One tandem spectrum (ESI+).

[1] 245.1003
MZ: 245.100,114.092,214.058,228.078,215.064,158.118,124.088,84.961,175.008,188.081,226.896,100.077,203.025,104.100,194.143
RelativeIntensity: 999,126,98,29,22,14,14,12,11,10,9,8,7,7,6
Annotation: Tentative composition C10H14N4NaO2+. Confidence 0.55. Observed at 1.2 min.
Peak assignments: 100.077 C5H10NO+ loss of C5H4N3NaO; 114.092 C6H12NO+ loss of C4H2N3NaO; 124.088 C6H10N3+ loss of C4H4NNaO2; 214.058 C9H9N3NaO2+ loss of CH5N; 245.100 precursor

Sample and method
Organism: Homo sapiens
MS platform: Q Exactive
Preparation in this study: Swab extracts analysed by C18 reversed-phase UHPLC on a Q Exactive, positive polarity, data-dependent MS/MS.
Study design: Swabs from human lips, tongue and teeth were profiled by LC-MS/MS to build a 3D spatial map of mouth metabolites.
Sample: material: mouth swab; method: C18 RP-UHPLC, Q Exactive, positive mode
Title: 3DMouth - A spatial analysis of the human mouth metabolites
Keywords: Human, Swab, Mouth, Teeth
